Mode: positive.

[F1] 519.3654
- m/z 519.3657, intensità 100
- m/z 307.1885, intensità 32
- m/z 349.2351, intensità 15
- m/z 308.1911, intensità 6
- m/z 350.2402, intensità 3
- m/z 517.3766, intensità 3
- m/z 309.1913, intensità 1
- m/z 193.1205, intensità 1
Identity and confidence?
Ion C29H52NaO6+, likely [M+Na]+ of C29H52O6; structure open. Observed at 6.2 min.

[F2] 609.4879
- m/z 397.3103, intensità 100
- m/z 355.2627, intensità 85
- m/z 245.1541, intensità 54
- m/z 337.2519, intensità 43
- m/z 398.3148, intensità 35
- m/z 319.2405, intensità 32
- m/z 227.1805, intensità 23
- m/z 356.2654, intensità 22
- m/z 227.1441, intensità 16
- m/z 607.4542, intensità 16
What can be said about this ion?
Likely CCCCCCC=CCCCCCCCC(=O)OC1CCC2(C)C(C1)CC(O)C1C2CC(O)C2(C)C(C(C)CCC(=O)O)CCC12 or a close isomer (C40H68O6, [M+H-2H2O]+). Confidence 0.75. Observed at 6.2 min.
Peak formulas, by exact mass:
- 397.3103 C27H41O2+
- 355.2627 C24H35O2+
- 337.2519 C24H33O+
- 319.2405 C24H31+
Structure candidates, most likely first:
- CCCCCCC=CCCCCCCCC(=O)OC1CCC2(C)C(C1)CC(O)C1C2CC(O)C2(C)C(C(C)CCC(=O)O)CCC12 as [M+H-2H2O]+: 0.42
- CCCC=CCC=CCCCCCCCC(=O)OC1CCC2(C)C(CCC3C2CC(O)C2(C)C(C(C)CCC(=O)O)CCC32)C1 as [M+H-H2O]+: 0.03
- something else: 0.55

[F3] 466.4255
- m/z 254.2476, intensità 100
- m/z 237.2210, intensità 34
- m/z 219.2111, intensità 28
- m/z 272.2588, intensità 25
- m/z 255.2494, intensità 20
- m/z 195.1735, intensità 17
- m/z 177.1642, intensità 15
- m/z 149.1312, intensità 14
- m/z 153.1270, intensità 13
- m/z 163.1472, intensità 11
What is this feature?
Tentative composition C29H56NO3+. Confidence 0.53. Observed at 6.1 min.
Peak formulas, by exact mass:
- 272.2588 C16H34NO2+
- 254.2476 C16H32NO+
- 237.2210 C16H29O+
- 219.2111 C16H27+
- 195.1735 C13H23O+
- 177.1642 C13H21+
- 163.1472 C12H19+
- 153.1270 C10H17O+
- 149.1312 C11H17+

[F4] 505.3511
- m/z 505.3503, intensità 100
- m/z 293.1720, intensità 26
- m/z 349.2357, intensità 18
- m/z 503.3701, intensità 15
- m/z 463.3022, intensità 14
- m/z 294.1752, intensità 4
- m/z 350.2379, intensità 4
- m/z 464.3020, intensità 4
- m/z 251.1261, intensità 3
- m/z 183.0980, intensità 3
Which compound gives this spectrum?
Tentative composition C28H50NaO6+. Confidence 0.65. Observed at 6.0 min.
Peak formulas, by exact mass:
- 505.3503 C28H50NaO6+ precursor
- 463.3022 C25H44NaO6+ loss of C3H6
- 349.2357 C21H33O4+
- 293.1720 C15H26NaO4+
- 183.0980 C8H16NaO3+

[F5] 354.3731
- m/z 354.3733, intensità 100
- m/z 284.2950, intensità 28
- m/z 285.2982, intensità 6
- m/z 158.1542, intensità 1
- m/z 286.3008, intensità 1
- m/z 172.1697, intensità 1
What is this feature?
Ion C23H48NO+, likely [M+H]+ of C23H47NO; structure open. Confidence 1.00. Observed at 6.1 min.
Peak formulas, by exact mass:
- 354.3733 C23H48NO+ precursor
- 284.2950 C18H38NO+ loss of C5H10
- 158.1542 C9H20NO+
Structure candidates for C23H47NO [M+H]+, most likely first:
- amylamine-C18:0, CCCCCCCCCCCCCCCCCC(=O)NCCCCC: 0.30
- N-(3-methylbutyl)octadecanamide, CCCCCCCCCCCCCCCCCC(=O)NCCC(C)C: 0.14
- CCCCCNC(=O)CCCCCCCCCCCCCCC(C)C (in silico): 0.05
- CCCCCCCCCCCCCCCCCC(=O)NCC(C)CC (in silico): 0.04
- something else: 0.47

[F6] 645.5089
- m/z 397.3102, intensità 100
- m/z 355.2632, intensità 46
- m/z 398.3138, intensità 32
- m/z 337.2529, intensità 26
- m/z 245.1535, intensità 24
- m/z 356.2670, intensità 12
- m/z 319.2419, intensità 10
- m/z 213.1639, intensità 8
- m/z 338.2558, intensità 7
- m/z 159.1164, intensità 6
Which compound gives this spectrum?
Likely CCCCCCC=CCCCCCCCC(=O)OC1CCC2(C)C(C1)CC(O)C1C2CC(O)C2(C)C(C(C)CCC(=O)O)CCC12 or a close isomer (C40H68O6, [M+H]+). Confidence 0.89. Observed at 6.3 min.
Peak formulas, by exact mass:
- 397.3102 C27H41O2+
- 355.2632 C24H35O2+
- 337.2529 C24H33O+
- 319.2419 C24H31+
- 245.1535 C16H21O2+
- 213.1639 C16H21+
- 159.1164 C12H15+

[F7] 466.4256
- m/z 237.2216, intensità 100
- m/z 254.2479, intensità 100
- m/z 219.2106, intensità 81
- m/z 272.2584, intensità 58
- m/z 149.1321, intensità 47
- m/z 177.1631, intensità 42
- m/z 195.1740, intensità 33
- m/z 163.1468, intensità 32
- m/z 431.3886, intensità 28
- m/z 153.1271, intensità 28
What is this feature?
Tentative composition C29H56NO3+. Confidence 0.53. Observed at 6.3 min.
Peak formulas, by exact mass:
- 431.3886 C29H51O2+ loss of H2O + NH3
- 272.2584 C16H34NO2+
- 254.2479 C16H32NO+
- 237.2216 C16H29O+
- 219.2106 C16H27+
- 195.1740 C13H23O+
- 177.1631 C13H21+
- 163.1468 C12H19+
- 153.1271 C10H17O+
- 149.1321 C11H17+

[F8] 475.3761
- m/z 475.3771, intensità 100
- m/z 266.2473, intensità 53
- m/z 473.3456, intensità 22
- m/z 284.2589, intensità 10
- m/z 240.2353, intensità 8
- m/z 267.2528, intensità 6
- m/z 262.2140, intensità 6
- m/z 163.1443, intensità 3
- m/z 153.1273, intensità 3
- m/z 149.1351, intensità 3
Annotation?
Tentative composition C28H52NaO4+. This scan alone may not settle the call. Observed at 6.2 min.

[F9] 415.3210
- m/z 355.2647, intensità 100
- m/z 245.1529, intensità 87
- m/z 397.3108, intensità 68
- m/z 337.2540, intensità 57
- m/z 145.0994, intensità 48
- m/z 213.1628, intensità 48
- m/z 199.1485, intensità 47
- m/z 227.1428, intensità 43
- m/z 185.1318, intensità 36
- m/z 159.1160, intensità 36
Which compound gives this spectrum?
Composition C27H43O3+; not identified further. Observed at 6.2 min.

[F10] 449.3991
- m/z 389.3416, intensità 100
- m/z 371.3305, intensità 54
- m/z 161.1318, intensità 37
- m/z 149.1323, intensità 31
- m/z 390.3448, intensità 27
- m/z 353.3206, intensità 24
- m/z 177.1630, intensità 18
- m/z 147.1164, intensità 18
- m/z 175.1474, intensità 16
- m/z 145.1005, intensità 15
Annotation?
Tentative composition C29H53O3+. Confidence 0.61. Observed at 6.7 min.
Peak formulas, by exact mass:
- 389.3416 C26H45O2+ loss of C3H8O
- 371.3305 C26H43O+ loss of C3H10O2
- 353.3206 C26H41+ loss of C3H12O3
- 177.1630 C13H21+
- 175.1474 C13H19+
- 161.1318 C12H17+
- 149.1323 C11H17+
- 147.1164 C11H15+
- 145.1005 C11H13+

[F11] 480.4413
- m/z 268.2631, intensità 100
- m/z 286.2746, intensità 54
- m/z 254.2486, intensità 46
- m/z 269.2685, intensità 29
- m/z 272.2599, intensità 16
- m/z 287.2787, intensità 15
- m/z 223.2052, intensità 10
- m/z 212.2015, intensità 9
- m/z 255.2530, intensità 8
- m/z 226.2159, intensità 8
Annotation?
Tentative composition C30H58NO3+. Observed at 6.5 min.

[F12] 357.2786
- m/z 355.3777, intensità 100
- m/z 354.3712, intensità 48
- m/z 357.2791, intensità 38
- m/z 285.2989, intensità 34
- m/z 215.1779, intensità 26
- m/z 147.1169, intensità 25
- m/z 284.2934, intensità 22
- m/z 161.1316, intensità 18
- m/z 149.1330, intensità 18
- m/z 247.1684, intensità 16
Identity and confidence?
Tentative composition C24H37O2+. Possibly formed in the source. Some main peaks are unassigned, so the spectrum may be mixed. Observed at 6.0 min.

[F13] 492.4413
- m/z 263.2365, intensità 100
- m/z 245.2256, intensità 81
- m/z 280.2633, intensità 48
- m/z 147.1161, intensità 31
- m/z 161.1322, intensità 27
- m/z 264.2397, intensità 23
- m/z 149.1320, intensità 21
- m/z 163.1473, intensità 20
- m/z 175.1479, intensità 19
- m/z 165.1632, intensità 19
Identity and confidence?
Tentative composition C31H58NO3+. Confidence 0.51. Observed at 6.4 min.
Peak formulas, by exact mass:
- 280.2633 C18H34NO+
- 263.2365 C18H31O+
- 245.2256 C18H29+
- 175.1479 C13H19+
- 165.1632 C12H21+
- 163.1473 C12H19+
- 161.1322 C12H17+
- 149.1320 C11H17+
- 147.1161 C11H15+

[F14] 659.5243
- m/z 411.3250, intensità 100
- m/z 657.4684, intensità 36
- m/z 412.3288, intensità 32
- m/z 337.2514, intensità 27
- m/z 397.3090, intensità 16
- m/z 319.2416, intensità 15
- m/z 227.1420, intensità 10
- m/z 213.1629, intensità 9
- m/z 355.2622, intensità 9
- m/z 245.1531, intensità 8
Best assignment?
Ion C41H71O6+, likely [M+H]+ of C41H70O6; structure open. Confidence 0.85. Observed at 6.4 min.
Peak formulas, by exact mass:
- 411.3250 C28H43O2+
- 397.3090 C27H41O2+
- 355.2622 C24H35O2+
- 337.2514 C24H33O+
- 319.2416 C24H31+
- 245.1531 C16H21O2+
- 227.1420 C16H19O+
- 213.1629 C16H21+

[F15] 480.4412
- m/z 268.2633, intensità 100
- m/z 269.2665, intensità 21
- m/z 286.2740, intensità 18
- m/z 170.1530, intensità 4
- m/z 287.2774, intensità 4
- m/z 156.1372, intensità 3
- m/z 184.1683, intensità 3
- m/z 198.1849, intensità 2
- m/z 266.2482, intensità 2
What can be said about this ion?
Tentative composition C30H58NO3+. Confidence 0.59. Observed at 6.4 min.
Peak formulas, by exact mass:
- 286.2740 C17H36NO2+
- 268.2633 C17H34NO+

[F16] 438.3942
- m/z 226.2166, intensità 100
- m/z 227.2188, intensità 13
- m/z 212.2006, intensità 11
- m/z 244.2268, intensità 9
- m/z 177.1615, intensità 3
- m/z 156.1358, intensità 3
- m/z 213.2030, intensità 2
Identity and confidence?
Tentative composition C27H52NO3+. Another ion of the same compound would help confirm this. Confidence 0.73. Observed at 6.0 min.
Peak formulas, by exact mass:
- 244.2268 C14H30NO2+
- 226.2166 C14H28NO+
- 212.2006 C13H26NO+

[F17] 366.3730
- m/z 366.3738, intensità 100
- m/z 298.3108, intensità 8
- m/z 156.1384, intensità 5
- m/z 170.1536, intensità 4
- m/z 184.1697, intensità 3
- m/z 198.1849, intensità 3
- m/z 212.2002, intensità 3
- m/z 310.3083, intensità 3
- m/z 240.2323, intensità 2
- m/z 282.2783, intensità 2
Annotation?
Composition C24H48NO+; not identified further. Observed at 6.5 min.

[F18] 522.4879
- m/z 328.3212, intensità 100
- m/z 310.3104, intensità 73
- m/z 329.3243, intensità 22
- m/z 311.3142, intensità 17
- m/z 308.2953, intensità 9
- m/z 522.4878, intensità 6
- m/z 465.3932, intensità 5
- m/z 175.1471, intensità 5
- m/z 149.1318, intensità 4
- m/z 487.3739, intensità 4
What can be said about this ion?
Tentative composition C33H64NO3+. This scan alone may not settle the call. Confidence 0.74. Observed at 6.7 min.
Peak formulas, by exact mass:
- 522.4878 C33H64NO3+ precursor
- 328.3212 C20H42NO2+
- 310.3104 C20H40NO+
- 175.1471 C13H19+
- 149.1318 C11H17+

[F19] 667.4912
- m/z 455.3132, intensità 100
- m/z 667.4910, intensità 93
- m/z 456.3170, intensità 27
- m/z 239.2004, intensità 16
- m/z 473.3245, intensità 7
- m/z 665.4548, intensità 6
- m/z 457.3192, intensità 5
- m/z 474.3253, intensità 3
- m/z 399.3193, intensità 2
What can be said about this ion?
Tentative composition C40H68NaO6+. Observed at 6.3 min.
Peak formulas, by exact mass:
- 667.4910 C40H68NaO6+ precursor
- 473.3245 C29H45O5+
- 239.2004 C15H27O2+

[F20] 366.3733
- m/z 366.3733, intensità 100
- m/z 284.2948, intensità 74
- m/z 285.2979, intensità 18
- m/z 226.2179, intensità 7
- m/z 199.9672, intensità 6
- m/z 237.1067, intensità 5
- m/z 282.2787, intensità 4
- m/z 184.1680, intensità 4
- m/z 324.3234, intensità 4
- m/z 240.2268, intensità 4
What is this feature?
Ion C24H48NO+, likely [M+H]+ of C24H47NO; structure open. This scan alone may not settle the call. Confidence 0.84. Observed at 6.2 min.
Peak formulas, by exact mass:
- 366.3733 C24H48NO+ precursor
- 284.2948 C18H38NO+ loss of C6H10
- 282.2787 C18H36NO+ loss of C6H12
Structure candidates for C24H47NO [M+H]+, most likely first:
- N-cyclohexyloctadecanamide, CCCCCCCCCCCCCCCCCC(=O)NC1CCCCC1: 0.23
- something else: 0.77

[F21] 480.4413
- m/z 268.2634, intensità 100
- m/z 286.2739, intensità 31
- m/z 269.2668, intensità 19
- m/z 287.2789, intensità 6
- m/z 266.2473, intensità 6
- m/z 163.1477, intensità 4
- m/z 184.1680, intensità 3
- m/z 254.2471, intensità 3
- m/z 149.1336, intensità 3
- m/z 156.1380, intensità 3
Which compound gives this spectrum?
Tentative composition C30H58NO3+. Confidence 0.59. Observed at 6.3 min.
Peak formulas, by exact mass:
- 286.2739 C17H36NO2+
- 268.2634 C17H34NO+
- 266.2473 C17H32NO+

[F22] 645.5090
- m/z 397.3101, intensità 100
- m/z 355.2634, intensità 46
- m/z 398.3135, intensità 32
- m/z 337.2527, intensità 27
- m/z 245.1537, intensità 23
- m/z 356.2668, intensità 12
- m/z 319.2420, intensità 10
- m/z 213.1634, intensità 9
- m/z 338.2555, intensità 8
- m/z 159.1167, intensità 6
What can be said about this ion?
Likely CCCCCCC=CCCCCCCCC(=O)OC1CCC2(C)C(C1)CC(O)C1C2CC(O)C2(C)C(C(C)CCC(=O)O)CCC12 or a close isomer (C40H68O6, [M+H]+). Confidence 0.89. Observed at 6.1 min.
Peak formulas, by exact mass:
- 397.3101 C27H41O2+
- 355.2634 C24H35O2+
- 337.2527 C24H33O+
- 319.2420 C24H31+
- 245.1537 C16H21O2+
- 213.1634 C16H21+
- 159.1167 C12H15+

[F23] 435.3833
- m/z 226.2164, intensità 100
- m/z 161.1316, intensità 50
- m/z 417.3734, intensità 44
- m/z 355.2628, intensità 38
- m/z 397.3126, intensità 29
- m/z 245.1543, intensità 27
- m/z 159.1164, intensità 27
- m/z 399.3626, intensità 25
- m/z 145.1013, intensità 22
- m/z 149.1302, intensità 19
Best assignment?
Composition C28H51O3+; not identified further. This scan alone may not settle the call. Some main peaks are unassigned, so the spectrum may be mixed. Observed at 6.1 min.

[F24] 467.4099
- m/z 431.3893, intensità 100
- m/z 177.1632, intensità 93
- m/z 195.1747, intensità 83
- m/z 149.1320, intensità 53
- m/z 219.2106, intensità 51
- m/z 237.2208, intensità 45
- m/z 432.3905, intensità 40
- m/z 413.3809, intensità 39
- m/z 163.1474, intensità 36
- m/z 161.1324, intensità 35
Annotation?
Composition C29H55O4+; not identified further. Confidence 1.00. Observed at 6.3 min.
Peak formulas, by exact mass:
- 237.2208 C16H29O+
- 219.2106 C16H27+
- 195.1747 C13H23O+
- 177.1632 C13H21+
- 163.1474 C12H19+
- 161.1324 C12H17+
- 149.1320 C11H17+

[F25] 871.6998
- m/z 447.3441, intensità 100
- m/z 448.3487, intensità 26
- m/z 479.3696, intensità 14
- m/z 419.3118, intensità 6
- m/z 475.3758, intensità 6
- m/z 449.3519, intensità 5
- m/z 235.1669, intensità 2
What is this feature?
Ion C52H96NaO8+, likely [2M+Na]+ of C26H48O4; structure open. Another ion of the same compound would help confirm this. Confidence 0.77. Observed at 6.1 min.
Peak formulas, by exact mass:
- 479.3696 C27H52NaO5+
- 447.3441 C26H48NaO4+
- 419.3118 C24H44NaO4+

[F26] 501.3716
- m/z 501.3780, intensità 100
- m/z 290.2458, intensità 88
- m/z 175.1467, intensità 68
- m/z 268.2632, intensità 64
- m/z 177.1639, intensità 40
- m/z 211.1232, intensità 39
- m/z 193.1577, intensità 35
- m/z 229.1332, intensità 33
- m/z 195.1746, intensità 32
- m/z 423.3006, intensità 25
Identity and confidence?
No confident formula. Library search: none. Observed at 6.7 min.

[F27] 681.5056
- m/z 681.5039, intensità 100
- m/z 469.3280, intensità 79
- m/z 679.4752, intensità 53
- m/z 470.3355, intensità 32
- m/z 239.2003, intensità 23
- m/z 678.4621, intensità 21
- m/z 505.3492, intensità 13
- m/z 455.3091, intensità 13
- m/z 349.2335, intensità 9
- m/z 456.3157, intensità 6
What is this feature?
Ion C41H70NaO6+, likely [M+Na]+ of C41H70O6; structure open. Another ion of the same compound would help confirm this. Confidence 0.76. Observed at 6.5 min.
Peak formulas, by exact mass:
- 681.5039 C41H70NaO6+ precursor
- 505.3492 C28H50NaO6+
- 470.3355 C28H47NaO4+•
- 469.3280 C28H46NaO4+
- 349.2335 C19H34NaO4+
- 239.2003 C15H27O2+

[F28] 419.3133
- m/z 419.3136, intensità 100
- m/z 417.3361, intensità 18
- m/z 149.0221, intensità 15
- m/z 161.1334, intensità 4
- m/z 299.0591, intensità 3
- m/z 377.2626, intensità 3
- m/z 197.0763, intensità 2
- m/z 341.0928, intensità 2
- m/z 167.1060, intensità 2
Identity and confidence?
Tentative composition C24H44NaO4+. This scan alone may not settle the call. Observed at 6.0 min.

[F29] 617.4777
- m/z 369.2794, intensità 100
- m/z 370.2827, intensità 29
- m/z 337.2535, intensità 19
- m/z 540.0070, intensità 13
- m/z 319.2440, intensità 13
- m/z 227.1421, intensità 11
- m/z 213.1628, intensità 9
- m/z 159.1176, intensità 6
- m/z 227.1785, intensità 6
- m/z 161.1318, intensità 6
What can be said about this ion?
Ion C38H65O6+, likely [M+H]+ of C38H64O6; structure open. Observed at 5.9 min.

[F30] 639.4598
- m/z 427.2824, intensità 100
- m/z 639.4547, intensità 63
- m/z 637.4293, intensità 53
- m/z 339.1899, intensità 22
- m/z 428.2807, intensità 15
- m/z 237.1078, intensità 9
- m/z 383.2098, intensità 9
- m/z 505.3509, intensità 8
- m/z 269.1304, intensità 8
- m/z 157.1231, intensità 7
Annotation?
Ion C38H64NaO6+, likely [M+Na]+ of C38H64O6; structure open. Likely class: Steroids and steroid derivatives. Another ion of the same compound would help confirm this. Confidence 0.86. Observed at 5.9 min.
Peak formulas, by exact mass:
- 639.4547 C38H64NaO6+ precursor
- 505.3509 C30H49O6+
- 427.2824 C27H39O4+

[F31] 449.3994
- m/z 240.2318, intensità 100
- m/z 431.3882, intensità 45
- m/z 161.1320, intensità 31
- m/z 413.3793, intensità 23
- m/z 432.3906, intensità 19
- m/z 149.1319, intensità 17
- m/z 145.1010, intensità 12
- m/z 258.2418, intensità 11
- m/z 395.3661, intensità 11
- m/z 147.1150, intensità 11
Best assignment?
Tentative composition C29H53O3+. Another ion of the same compound would help confirm this. Some main peaks are unassigned, so the spectrum may be mixed. Observed at 6.4 min.

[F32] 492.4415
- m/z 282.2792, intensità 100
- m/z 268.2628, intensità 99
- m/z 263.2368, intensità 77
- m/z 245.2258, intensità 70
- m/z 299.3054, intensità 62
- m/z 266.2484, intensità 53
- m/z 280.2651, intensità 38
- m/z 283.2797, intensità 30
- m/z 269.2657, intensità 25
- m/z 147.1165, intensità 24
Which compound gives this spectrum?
Tentative composition C31H58NO3+. Confidence 0.51. Observed at 6.2 min.
Peak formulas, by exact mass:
- 282.2792 C18H36NO+
- 268.2628 C17H34NO+
- 263.2368 C18H31O+
- 245.2258 C18H29+
- 147.1165 C11H15+

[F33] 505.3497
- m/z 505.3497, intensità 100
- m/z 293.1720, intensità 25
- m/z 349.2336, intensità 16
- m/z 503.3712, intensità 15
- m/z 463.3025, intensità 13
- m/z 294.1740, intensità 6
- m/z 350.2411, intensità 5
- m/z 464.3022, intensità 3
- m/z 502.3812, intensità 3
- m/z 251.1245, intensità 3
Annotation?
Tentative composition C28H50NaO6+. Confidence 0.65. Observed at 6.0 min.
Peak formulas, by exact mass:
- 505.3497 C28H50NaO6+ precursor
- 463.3025 C25H44NaO6+ loss of C3H6
- 349.2336 C19H34NaO4+
- 293.1720 C15H26NaO4+
- 251.1245 C12H20NaO4+

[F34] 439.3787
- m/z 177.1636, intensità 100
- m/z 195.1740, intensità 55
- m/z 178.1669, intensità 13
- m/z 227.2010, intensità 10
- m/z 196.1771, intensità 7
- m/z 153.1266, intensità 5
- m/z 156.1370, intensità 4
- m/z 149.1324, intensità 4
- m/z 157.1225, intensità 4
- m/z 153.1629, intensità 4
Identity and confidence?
Ion C27H51O4+, likely [M+H]+ of C27H50O4; structure open. Confidence 1.00. Observed at 6.5 min.
Peak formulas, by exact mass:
- 227.2010 C14H27O2+
- 195.1740 C13H23O+
- 177.1636 C13H21+
- 157.1225 C9H17O2+
- 153.1266 C10H17O+
- 149.1324 C11H17+
Structure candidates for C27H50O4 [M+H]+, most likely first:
- C=CCCCCCCCCCCC(=O)OC(CCCCCCCCCCC)CC(=O)O (in silico): 0.07
- CCCC=CCCCCCCCC(=O)OC(CCCCCCCCCCCC)C(=O)O (in silico): 0.07
- something else: 0.86

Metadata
Acquired on: maXis
Sample metadata: run type: standard; method: LC-MS/MS, maXis Q-ToF, positive mode; material: synthetic acyl ester mixture with fatty acid C13:1
Data set: Synthetic mixtures of acyl esters
Accession: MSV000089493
